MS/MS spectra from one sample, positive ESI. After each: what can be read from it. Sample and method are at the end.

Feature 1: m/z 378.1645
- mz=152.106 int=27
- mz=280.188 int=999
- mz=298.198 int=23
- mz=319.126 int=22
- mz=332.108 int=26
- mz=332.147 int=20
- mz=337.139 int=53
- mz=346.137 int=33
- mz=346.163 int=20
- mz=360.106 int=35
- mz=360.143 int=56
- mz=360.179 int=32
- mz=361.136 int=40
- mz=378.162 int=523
Candidate ion formulas, none certain: C16H29NO7P+ 0.08. Losses from the precursor: H3PO4 to 280.188. It comes off at 165 s.

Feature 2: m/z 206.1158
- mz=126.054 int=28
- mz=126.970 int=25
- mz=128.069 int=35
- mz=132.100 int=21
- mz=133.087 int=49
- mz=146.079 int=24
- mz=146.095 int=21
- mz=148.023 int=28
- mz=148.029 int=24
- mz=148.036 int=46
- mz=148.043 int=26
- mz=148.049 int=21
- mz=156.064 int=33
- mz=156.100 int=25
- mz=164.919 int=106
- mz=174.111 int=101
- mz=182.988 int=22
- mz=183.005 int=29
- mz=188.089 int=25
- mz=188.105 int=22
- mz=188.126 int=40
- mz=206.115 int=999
Best ion formula, uncertain: C12H16NO2+. It comes off at 46 s.

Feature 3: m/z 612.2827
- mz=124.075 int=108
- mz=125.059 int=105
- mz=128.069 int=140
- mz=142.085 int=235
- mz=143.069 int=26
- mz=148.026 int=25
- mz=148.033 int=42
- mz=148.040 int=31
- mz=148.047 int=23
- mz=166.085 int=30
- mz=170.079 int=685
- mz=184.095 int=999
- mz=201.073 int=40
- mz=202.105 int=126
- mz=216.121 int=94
Best ion formula, uncertain: C26H46NO15+. Class: Organooxygen compounds. Estimated probability 0.78. It comes off at 221 s.
Annotated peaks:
216.121 C10H18NO4+
202.105 C9H16NO4+
184.095 C9H14NO3+
170.079 C8H12NO3+
142.085 C7H12NO2+
128.069 C6H10NO2+
125.059 C7H9O2+
124.075 C7H10NO+

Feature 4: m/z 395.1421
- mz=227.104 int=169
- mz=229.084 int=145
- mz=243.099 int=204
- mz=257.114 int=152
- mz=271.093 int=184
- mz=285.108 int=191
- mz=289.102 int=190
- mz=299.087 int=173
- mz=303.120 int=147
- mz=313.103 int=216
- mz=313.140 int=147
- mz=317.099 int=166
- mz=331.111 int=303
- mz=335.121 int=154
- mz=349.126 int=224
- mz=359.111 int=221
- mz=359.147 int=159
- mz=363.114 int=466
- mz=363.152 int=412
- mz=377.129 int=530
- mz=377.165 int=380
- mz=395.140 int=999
Losses from the precursor: CH4O to 363.114, C2H4O2 to 335.121. It comes off at 189 s.

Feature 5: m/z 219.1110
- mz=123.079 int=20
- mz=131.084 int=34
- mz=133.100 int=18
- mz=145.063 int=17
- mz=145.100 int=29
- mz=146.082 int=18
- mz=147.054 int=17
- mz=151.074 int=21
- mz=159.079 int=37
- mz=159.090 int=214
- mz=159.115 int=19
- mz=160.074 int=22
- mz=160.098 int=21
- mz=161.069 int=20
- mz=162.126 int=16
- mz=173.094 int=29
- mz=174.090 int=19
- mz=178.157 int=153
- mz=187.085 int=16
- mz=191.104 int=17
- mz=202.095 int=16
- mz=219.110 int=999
C12H15N2O2+; most likely C12H14N2O2 as [M+H]+. No structure assigned. Estimated probability 0.86. It comes off at 215 s.
Annotated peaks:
219.110 C12H15N2O2+ (precursor)
187.085 C11H11N2O+ (CH4O lost)
174.090 C11H12NO+ (CH3NO lost)
161.069 C9H9N2O+ (C3H6O lost)
160.098 C10H12N2+•
160.074 C10H10NO+ (C2H5NO lost)
159.090 C10H11N2+ (C2H4O2 lost)
159.079 C11H11O+ (CH4N2O lost)
151.074 C9H11O2+ (C3H4N2 lost)
147.054 C8H7N2O+ (C4H8O lost)
145.100 C11H13+ (CH2N2O2 lost)
145.063 C10H9O+ (C2H6N2O lost)
133.100 C10H13+ (C2H2N2O2 lost)
131.084 C10H11+ (C2H4N2O2 lost)
123.079 C8H11O+ (C4H4N2O lost)

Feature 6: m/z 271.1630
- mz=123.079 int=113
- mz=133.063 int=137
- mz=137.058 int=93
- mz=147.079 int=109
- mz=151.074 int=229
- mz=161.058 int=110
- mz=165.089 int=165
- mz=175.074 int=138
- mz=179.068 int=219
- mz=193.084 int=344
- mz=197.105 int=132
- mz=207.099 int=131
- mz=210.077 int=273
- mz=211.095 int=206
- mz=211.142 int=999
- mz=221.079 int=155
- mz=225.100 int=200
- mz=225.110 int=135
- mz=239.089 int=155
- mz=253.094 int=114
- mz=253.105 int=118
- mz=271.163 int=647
Best ion formula, uncertain: C13H23N2O4+. This ion alone may not settle the call. Estimated probability 0.58. It comes off at 220 s.
Annotated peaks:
271.163 C13H23N2O4+ (precursor)
225.110 C12H17O4+ (CH6N2 lost)
211.142 C11H19N2O2+ (C2H4O2 lost)
211.095 C11H15O4+ (C2H8N2 lost)
207.099 C12H15O3+ (CH8N2O lost)
193.084 C11H13O3+ (C2H10N2O lost)
179.068 C10H11O3+ (C3H12N2O lost)
175.074 C11H11O2+ (C2H12N2O2 lost)
165.089 C10H13O2+
161.058 C10H9O2+
151.074 C9H11O2+
147.079 C10H11O+
137.058 C8H9O2+
133.063 C9H9O+
123.079 C8H11O+

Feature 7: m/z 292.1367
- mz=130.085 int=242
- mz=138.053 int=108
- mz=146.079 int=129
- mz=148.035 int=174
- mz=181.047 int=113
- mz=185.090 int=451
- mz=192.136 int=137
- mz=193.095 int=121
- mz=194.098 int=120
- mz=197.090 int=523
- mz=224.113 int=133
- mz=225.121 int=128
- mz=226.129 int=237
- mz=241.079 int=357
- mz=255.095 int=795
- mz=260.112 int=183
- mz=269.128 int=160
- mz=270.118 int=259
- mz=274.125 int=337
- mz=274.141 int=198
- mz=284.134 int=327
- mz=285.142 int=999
Best ion formula, uncertain: C12H22NO7+. The call may need more than this one scan. It comes off at 80 s.

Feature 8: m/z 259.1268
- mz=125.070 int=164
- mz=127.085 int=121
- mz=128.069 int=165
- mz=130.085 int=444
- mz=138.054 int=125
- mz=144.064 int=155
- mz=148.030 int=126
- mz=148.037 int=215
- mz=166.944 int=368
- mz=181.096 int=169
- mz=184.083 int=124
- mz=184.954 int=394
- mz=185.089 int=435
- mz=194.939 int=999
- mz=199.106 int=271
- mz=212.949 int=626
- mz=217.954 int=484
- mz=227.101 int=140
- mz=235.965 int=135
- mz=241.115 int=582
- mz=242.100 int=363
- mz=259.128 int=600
C11H19N2O5+; most likely C11H18N2O5 as [M+H]+. No structure assigned. Estimated probability 0.85. It comes off at 90 s.
Annotated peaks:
259.128 C11H19N2O5+ (precursor)
242.100 C11H16NO5+ (NH3 lost)
241.115 C11H17N2O4+ (H2O lost)
199.106 C9H15N2O3+ (C2H4O2 lost)
185.089 C8H13N2O3+ (C3H6O2 lost)
184.083 C8H12N2O3+•
181.096 C9H13N2O2+ (C2H6O3 lost)
148.037 C8H6NO2+
144.064 C6H10NO3+
138.054 C7H8NO2+
130.085 C6H12NO2+
128.069 C6H10NO2+
127.085 C6H11N2O+
125.070 C6H9N2O+

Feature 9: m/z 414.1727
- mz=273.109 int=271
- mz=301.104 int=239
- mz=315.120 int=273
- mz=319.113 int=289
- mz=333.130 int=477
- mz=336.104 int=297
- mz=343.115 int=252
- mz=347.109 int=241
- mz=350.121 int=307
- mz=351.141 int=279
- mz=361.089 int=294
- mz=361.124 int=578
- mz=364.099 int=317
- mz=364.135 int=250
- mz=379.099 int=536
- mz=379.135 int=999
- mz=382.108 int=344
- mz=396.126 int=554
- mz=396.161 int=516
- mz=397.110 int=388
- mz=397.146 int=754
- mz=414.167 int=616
Candidate ion formulas, none certain: C19H28NO9+ 0.85. Assuming C19H28NO9+: fragments: 397.146 C19H25O9+, 396.161 C19H26NO8+, 379.135 C19H23O8+, 364.135 C18H22NO7+, 361.124 C19H21O7+, 351.141 C18H23O7+, 347.109 C18H19O7+, 343.115 C19H19O6+, 336.104 C16H18NO7+, 333.130 C18H21O6+, 315.120 C18H19O5+, 301.104 C17H17O5+, 273.109 C16H17O4+. Losses from the precursor: NH3 to 397.146, H2O to 396.161, H2O + NH3 to 379.135. It comes off at 191 s.

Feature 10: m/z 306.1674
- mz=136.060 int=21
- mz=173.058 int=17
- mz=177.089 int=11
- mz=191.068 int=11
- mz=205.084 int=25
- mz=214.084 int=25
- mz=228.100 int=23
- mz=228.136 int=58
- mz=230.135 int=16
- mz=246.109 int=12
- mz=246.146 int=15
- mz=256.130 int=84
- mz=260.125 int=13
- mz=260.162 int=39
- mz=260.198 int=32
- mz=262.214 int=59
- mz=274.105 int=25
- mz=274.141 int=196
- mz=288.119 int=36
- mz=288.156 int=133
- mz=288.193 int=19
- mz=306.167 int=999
C17H24NO4+; most likely C17H23NO4 as [M+H]+. No structure assigned. Estimated probability 0.87. It comes off at 180 s.
Annotated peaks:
306.167 C17H24NO4+ (precursor)
288.156 C17H22NO3+ (H2O lost)
274.141 C16H20NO3+ (CH4O lost)
260.162 C16H22NO2+ (CH2O2 lost)
260.125 C15H18NO3+ (C2H6O lost)
256.130 C16H18NO2+ (CH6O2 lost)
246.146 C15H20NO2+ (C2H4O2 lost)
246.109 C14H16NO3+ (C3H8O lost)
228.136 C15H18NO+ (C2H6O3 lost)
228.100 C14H14NO2+ (C3H10O2 lost)
205.084 C12H13O3+
191.068 C11H11O3+
177.089 C11H13O2+
173.058 C11H9O2+
Chance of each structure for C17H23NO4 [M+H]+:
20% COC1CC=C2CCN3CCCC4(O)COC(=O)C=C4C23C1
6% COC1CC=C2CCN3CCCC4(CO)OC(=O)C=C4C23C1
4% CCC1=CC2CC3(OC(=O)C=C13)C1CCC(C(OC)OC)N21
3% COC(=O)CCC1CC2=CC(=O)OC23CC1N1CCCCC13 (in silico)
67% not listed

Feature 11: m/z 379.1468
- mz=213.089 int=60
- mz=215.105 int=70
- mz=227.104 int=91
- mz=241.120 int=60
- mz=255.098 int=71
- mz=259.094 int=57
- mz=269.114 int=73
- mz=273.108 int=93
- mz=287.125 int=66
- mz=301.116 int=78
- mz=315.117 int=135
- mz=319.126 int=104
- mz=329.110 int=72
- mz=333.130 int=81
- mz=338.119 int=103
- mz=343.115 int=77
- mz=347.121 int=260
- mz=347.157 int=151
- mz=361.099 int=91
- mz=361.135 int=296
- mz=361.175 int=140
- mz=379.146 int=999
Best ion formula, uncertain: C18H23N2O7+. This scan alone may not settle the call. It comes off at 187 s.

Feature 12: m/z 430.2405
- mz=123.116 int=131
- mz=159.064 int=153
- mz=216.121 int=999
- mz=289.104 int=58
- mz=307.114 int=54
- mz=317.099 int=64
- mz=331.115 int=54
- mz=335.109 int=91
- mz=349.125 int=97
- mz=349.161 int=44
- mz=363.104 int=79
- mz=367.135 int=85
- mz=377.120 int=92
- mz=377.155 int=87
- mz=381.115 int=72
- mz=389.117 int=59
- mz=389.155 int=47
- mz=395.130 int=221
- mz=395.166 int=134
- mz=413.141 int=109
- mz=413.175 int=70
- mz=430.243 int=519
Fragments with one fitting formula: 159.064 C7H11O4+, 123.116 C9H15+. It comes off at 239 s.

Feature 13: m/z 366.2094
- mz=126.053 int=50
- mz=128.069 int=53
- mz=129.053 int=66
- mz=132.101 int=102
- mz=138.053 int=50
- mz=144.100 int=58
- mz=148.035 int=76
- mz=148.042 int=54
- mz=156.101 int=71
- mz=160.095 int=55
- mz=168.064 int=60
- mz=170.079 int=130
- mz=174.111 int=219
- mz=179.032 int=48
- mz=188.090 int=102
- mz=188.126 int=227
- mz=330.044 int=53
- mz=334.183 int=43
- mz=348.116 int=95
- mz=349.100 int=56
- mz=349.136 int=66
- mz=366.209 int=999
Candidate ion formulas, none certain: C16H32NO8+ 0.54. Assuming C16H32NO8+: fragments: 334.183 C15H28NO7+, 188.126 C9H18NO3+, 188.090 C8H14NO4+, 179.032 C9H7O4+, 174.111 C8H16NO3+, 170.079 C8H12NO3+, 168.064 C8H10NO3+, 160.095 C7H14NO3+, 156.101 C8H14NO2+, 129.053 C6H9O3+. Losses from the precursor: CH4O to 334.183. It comes off at 87 s.

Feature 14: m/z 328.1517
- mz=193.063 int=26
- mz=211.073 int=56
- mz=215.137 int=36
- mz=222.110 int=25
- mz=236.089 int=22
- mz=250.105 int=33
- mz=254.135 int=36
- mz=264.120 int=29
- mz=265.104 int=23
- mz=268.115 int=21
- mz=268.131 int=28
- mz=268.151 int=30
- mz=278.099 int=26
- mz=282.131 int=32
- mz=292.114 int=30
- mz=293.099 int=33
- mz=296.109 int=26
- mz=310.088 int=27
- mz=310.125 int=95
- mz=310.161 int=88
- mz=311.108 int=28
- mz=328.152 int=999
Best ion formula, uncertain: C19H22NO4+. It comes off at 160 s.

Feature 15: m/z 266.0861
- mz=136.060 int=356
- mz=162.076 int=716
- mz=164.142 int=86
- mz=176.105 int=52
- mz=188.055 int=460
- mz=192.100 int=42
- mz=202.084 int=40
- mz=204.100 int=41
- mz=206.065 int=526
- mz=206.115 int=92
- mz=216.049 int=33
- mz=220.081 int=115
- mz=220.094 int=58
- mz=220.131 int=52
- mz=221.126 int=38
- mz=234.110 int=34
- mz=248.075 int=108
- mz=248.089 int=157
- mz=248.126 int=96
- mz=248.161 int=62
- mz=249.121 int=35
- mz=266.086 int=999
C10H12N5O4+; most likely C10H11N5O4 as [M+H]+. No structure assigned. Class: Carboxylic acids and derivatives. Estimated probability 0.89. It comes off at 106 s.
Annotated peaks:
266.086 C10H12N5O4+ (precursor)
248.075 C10H10N5O3+ (H2O lost)
220.081 C9H10N5O2+ (CH2O2 lost)
216.049 C9H6N5O2+ (CH6O2 lost)
206.065 C8H8N5O2+ (C2H4O2 lost)
188.055 C8H6N5O+ (C2H6O3 lost)
162.076 C7H8N5+
136.060 C5H6N5+

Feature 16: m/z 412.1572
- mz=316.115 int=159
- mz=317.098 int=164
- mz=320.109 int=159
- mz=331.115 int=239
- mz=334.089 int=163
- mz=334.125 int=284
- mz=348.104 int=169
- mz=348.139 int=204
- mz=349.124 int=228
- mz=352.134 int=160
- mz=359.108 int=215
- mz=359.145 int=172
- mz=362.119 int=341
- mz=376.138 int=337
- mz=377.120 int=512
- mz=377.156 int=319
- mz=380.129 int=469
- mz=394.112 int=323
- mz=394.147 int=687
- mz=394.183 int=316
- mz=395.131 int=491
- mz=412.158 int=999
Best ion formula, uncertain: C19H26NO9+. It comes off at 205 s.

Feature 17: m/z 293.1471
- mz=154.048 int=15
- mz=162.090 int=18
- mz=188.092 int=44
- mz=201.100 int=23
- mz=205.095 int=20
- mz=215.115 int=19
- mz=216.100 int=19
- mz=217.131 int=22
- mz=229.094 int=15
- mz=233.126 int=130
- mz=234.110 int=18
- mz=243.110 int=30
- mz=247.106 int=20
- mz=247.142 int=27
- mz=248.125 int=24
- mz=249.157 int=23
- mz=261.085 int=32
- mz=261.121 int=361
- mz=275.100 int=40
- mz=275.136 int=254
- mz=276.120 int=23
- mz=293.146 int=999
Ion formula C15H21N2O4+; adduct and structure open. This scan alone may not settle the call. Estimated probability 0.97. It comes off at 165 s.
Annotated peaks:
293.146 C15H21N2O4+ (precursor)
276.120 C15H18NO4+ (NH3 lost)
275.136 C15H19N2O3+ (H2O lost)
261.121 C14H17N2O3+ (CH4O lost)
249.157 C14H21N2O2+ (CO2 lost)
248.125 C14H18NO3+ (CH3NO lost)
247.142 C14H19N2O2+ (CH2O2 lost)
247.106 C13H15N2O3+ (C2H6O lost)
243.110 C14H15N2O2+ (CH6O2 lost)
234.110 C13H16NO3+ (C2H5NO lost)
233.126 C13H17N2O2+ (C2H4O2 lost)
229.094 C13H13N2O2+ (C2H8O2 lost)
217.131 C13H17N2O+ (C2H4O3 lost)
216.100 C13H14NO2+ (C2H7NO2 lost)
215.115 C13H15N2O+ (C2H6O3 lost)
205.095 C11H13N2O2+ (C4H8O2 lost)
201.100 C12H13N2O+ (C3H8O3 lost)
188.092 C11H12N2O+•
162.090 C10H12NO+
154.048 C7H8NO3+

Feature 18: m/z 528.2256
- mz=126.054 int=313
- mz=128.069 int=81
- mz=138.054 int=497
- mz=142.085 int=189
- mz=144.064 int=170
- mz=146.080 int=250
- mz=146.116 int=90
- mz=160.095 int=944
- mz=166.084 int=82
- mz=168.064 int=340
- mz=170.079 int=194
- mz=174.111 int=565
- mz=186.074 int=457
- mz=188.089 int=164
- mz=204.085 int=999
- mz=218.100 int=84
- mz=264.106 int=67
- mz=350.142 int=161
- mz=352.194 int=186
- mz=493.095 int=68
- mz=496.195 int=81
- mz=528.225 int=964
C21H38NO14+; most likely C21H37NO14 as [M+H]+. No structure assigned. Class: Organooxygen compounds. Estimated probability 0.78. It comes off at 95 s.
Annotated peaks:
528.225 C21H38NO14+ (precursor)
352.194 C15H30NO8+
350.142 C14H24NO9+
264.106 C10H18NO7+
218.100 C9H16NO5+
204.085 C8H14NO5+
188.089 C8H14NO4+
186.074 C8H12NO4+
174.111 C8H16NO3+
170.079 C8H12NO3+
168.064 C8H10NO3+
166.084 C9H12NO2+
160.095 C7H14NO3+
146.116 C7H16NO2+
146.080 C6H12NO3+
144.064 C6H10NO3+
142.085 C7H12NO2+
138.054 C7H8NO2+
128.069 C6H10NO2+
126.054 C6H8NO2+

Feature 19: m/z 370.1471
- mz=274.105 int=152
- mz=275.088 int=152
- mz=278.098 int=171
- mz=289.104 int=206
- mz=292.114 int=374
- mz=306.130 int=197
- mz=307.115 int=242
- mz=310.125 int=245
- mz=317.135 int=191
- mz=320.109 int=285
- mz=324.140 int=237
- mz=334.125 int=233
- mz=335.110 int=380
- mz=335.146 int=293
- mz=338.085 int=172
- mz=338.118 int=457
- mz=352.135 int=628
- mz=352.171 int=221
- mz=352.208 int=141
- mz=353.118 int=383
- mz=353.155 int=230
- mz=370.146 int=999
Best ion formula, uncertain: C17H24NO8+. Estimated probability 0.89. It comes off at 206 s.
Annotated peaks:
370.146 C17H24NO8+ (precursor)
352.135 C17H22NO7+ (H2O lost)
335.110 C17H19O7+ (H2O + NH3 lost)
334.125 C17H20NO6+ (2 H2O lost)
324.140 C16H22NO6+ (CH2O2 lost)
320.109 C16H18NO6+ (CH6O2 lost)
310.125 C15H20NO6+ (C2H4O2 lost)
307.115 C16H19O6+ (CH5NO2 lost)
306.130 C16H20NO5+ (CH2O2 + H2O lost)
292.114 C15H18NO5+ (C2H6O3 lost)
289.104 C16H17O5+ (CH7NO3 lost)
275.088 C15H15O5+ (C2H9NO3 lost)
274.105 C15H16NO4+ (C2H8O4 lost)

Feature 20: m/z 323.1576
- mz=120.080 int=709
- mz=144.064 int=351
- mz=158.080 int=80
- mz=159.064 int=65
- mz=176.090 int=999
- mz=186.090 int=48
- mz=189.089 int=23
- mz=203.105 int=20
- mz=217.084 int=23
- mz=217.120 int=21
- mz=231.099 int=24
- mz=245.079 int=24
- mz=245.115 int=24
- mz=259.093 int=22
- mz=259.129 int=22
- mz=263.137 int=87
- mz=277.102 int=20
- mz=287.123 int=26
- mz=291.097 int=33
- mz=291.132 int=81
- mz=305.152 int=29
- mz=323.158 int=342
Likely COC(=O)CCC(NC(=O)C(N)Cc1ccccc1)C(=O)OC or a close isomer (C16H22N2O5, [M+H]+). Class: Carboxylic acids and derivatives. Estimated probability 0.71. It comes off at 209 s.
Annotated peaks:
323.158 C16H23N2O5+ (precursor)
291.132 C15H19N2O4+ (CH4O lost)
263.137 C14H19N2O3+ (C2H4O2 lost)
186.090 C12H12NO+
176.090 C7H14NO4+
159.064 C7H11O4+
158.080 C7H12NO3+
144.064 C6H10NO3+
120.080 C8H10N+
Chance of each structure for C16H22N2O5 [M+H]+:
71% COC(=O)CCC(NC(=O)C(N)Cc1ccccc1)C(=O)OC
29% not listed

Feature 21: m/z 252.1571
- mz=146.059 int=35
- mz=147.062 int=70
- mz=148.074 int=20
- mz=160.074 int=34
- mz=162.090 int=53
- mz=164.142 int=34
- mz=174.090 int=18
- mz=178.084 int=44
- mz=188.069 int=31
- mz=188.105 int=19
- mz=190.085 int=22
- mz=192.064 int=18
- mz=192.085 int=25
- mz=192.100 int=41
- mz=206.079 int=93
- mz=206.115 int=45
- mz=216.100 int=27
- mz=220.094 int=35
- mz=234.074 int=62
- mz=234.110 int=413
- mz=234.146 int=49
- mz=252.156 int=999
Best ion formula, uncertain: C14H22NO3+. It comes off at 107 s.

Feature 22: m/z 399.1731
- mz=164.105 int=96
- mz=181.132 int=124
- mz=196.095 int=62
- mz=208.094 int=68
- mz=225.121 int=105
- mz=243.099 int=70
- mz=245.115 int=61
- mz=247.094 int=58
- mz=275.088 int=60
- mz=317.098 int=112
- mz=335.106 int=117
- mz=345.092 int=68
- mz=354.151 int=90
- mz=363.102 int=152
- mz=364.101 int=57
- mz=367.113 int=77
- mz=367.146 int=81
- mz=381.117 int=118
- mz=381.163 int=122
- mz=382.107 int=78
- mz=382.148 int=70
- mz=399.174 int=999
Best ion formula, uncertain: C18H27N2O8+. This ion alone may not settle the call. Estimated probability 0.82. It comes off at 146 s.
Annotated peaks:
399.174 C18H27N2O8+ (precursor)
367.146 C17H23N2O7+ (CH4O lost)
354.151 C17H24NO7+ (CH3NO lost)
275.088 C15H15O5+
247.094 C14H15O4+
245.115 C15H17O3+
243.099 C15H15O3+
225.121 C11H17N2O3+
208.094 C11H14NO3+
196.095 C10H14NO3+
181.132 C10H17N2O+
164.105 C10H14NO+

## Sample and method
Listed for the study as a whole: Synechococcus, environmental samples
Mass spectrometer: Orbitrap Fusion
Preparation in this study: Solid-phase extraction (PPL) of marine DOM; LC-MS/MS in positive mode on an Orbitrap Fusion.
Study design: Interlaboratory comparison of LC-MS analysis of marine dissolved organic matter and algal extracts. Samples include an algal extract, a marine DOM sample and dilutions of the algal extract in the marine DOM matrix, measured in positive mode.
Sample metadata: method: positive mode MS2, Orbitrap Fusion; material: algal extract diluted in marine DOM
Title: DOM Interlab-LCMS 2021 - lab20
Tags: DOM, Inter-Lab study
